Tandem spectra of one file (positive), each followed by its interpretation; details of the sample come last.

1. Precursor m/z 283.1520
strong (>30%): 283.152 [C13H24NaO5+ (precursor)]
medium (5-30%): 99.045 [C5H7O2+ loss of C8H17NaO3] 265.141 [C13H22NaO4+ loss of H2O]
weak (<5%): 81.071 [C6H9+] 89.060 [C4H9O2+ loss of C9H15NaO3] 91.889 95.050 [C6H7O+ loss of C7H17NaO4] 97.065 [C6H9O+ loss of C7H15NaO4] 109.065 [C7H9O+ loss of C6H15NaO4] 109.102 [C8H13+ loss of C5H11NaO5] 123.081 [C8H11O+ loss of C5H13NaO4] 145.101 [C11H13+ loss of C2H11NaO5] 145.178 159.117 [C12H15+ loss of CH9NaO5] 164.930 183.102 [C10H15O3+ loss of C3H9NaO2] 189.091 205.123 [C13H17O2+ loss of H7NaO3] 223.133 [C13H19O3+ loss of H5NaO2] 225.111 247.133 266.145
Likely formula C13H24O5 ([M+Na]+, ion C13H24NaO5+). This scan alone may not settle the call. Observed at 2.5 min.

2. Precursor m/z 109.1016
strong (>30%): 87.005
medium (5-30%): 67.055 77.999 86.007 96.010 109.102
Ion formula C8H13+; adduct and structure open. This scan alone may not settle the call. Some main peaks are unassigned, so the spectrum may be mixed. Observed at 2.5 min.

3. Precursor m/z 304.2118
strong (>30%): 101.060 [C5H9O2+] 130.050 [C5H8NO3+ loss of C10H22O2] 143.107 [C8H15O2+ loss of C7H15NO3] 148.061 [C5H10NO4+ loss of C10H20O] 149.096 [C10H13O+ loss of C5H17NO4] 207.138 [C13H19O2+ loss of C2H11NO3] 225.149 [C13H21O3+ loss of C2H9NO2] 243.159 [C13H23O4+ loss of C2H7NO]
medium (5-30%): 84.045 [C4H6NO+] 88.040 [C3H6NO2+] 90.977 97.065 [C6H9O+] 99.044 [C5H7O2+] 109.065 [C7H9O+ loss of C8H21NO4] 123.081 [C8H11O+ loss of C7H19NO4] 125.096 [C8H13O+ loss of C7H17NO4] 141.091 [C8H13O2+ loss of C7H17NO3] 163.112 [C11H15O+ loss of C4H15NO4] 189.128 [C13H17O+ loss of C2H13NO4] 223.133 [C13H19O3+ loss of C2H11NO2] 241.143 [C13H21O4+ loss of C2H9NO] 253.881
Tentative composition C15H30NO5+. Observed at 2.5 min.

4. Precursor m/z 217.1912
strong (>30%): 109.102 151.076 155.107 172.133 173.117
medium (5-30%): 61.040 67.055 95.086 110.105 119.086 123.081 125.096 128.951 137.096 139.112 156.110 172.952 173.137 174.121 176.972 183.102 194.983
Tentative composition C11H25N2O2+. Another ion of the same compound would help confirm this. Some main peaks are unassigned, so the spectrum may be mixed. Observed at 2.6 min.

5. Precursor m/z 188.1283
strong (>30%): 97.102 [C7H13+ loss of C2H5NO3] 107.086 [C8H11+ loss of CH7NO3] 125.096 [C8H13O+ loss of CH5NO2] 153.091 [C9H13O2+ loss of H2O + NH3] 170.118 [C9H16NO2+ loss of H2O]
medium (5-30%): 55.055 [C4H7+ loss of C5H11NO3] 67.055 [C5H7+ loss of C4H11NO3] 79.055 [C6H7+ loss of C3H11NO3] 81.071 [C6H9+ loss of C3H9NO3] 83.086 [C6H11+ loss of C3H7NO3] 93.070 [C7H9+ loss of C2H9NO3] 108.089 111.081 [C7H11O+ loss of C2H7NO2] 121.966 124.112 [C8H14N+ loss of CH2O2 + H2O] 126.100 135.081 [C9H11O+ loss of 2 H2O + NH3] 142.123 [C8H16NO+ loss of CH2O2] 152.107 [C9H14NO+ loss of 2 H2O] 166.988 171.102 [C9H15O3+ loss of NH3] 171.121
Tentatively 9-amino-9-oxononanoic acid, NC(=O)CCCCCCCC(=O)O (C9H17NO3, [M+H]+). Class: Fatty Acyls. Observed at 2.6 min.
Chance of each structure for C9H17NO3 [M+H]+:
- 51% 9-amino-9-oxononanoic acid, NC(=O)CCCCCCCC(=O)O
- 7% 8-amino-7-oxononanoic acid, CC(N)C(=O)CCCCCC(=O)O
- 5% 8-amino-2-methyl-8-oxooctanoic acid, CC(CCCCCC(N)=O)C(=O)O
- 37% not listed

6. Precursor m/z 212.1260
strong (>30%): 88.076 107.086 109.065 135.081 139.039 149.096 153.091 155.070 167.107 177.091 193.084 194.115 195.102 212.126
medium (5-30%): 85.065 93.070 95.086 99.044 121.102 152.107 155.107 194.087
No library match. No formula scored well. Losses from the precursor: H2O to 194.115. Low-mass fragments fit 88.076 C4H10NO+, 85.065 C5H9O+. Observed at 2.5 min.

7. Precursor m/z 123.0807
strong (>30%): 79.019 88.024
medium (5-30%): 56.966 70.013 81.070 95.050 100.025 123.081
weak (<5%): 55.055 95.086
Likely formula C8H10O ([M+H]+, ion C8H11O+). Observed at 2.6 min.

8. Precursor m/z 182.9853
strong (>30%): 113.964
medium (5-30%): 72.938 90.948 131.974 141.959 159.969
Likely inorganic or metal-containing ion. Observed at 2.5 min.

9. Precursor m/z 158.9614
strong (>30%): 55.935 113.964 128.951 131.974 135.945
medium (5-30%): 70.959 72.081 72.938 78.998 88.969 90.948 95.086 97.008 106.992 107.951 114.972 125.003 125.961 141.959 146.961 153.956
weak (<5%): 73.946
Likely inorganic or metal-containing ion. Observed at 2.5 min.

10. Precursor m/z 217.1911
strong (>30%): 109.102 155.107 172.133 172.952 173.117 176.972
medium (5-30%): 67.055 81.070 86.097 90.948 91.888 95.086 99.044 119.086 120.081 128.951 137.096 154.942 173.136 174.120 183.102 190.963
Tentative composition C11H25N2O2+. Another ion of the same compound would help confirm this. Some main peaks are unassigned, so the spectrum may be mixed. Observed at 2.4 min.

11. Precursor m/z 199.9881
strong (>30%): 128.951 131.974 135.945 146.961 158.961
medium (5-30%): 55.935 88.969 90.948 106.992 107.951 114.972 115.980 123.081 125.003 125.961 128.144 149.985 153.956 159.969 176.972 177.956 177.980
Likely inorganic or metal-containing ion. Observed at 2.5 min.

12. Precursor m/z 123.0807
strong (>30%): 70.013 79.019 [C5H3O+ loss of C3H8] 79.055 [C6H7+ loss of C2H4O] 88.024 95.086 [C7H11+ loss of CO] 123.081 [C8H11O+ (precursor)]
medium (5-30%): 56.966 67.055 [C5H7+ loss of C3H4O] 81.071 [C6H9+ loss of C2H2O] 93.070 [C7H9+ loss of CH2O] 95.050 [C6H7O+ loss of C2H4] 100.025 105.070 [C8H9+ loss of H2O]
weak (<5%): 80.035 80.058
Likely formula C8H10O ([M+H]+, ion C8H11O+). Observed at 2.4 min.

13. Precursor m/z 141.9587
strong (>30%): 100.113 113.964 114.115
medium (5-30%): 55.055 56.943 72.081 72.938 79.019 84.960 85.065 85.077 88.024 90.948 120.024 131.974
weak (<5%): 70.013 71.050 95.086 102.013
Likely iron adduct ion: FeC3H4NO2+. This scan alone may not settle the call. Observed at 2.6 min.

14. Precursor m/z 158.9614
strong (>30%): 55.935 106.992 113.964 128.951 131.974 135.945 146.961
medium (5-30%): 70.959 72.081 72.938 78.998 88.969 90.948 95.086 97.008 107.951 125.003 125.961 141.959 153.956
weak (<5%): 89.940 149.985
Likely inorganic or metal-containing ion. Observed at 2.7 min.

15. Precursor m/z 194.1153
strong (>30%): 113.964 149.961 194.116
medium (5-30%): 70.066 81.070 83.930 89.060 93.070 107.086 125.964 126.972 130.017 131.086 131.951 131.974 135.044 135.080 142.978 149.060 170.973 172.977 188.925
Likely inorganic or metal-containing ion. This scan alone may not settle the call. Observed at 2.4 min.

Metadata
Sample origin: Homo sapiens
Acquired on: Q Exactive
Study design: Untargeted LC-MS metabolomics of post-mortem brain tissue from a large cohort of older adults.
Material: brain tissue
Project: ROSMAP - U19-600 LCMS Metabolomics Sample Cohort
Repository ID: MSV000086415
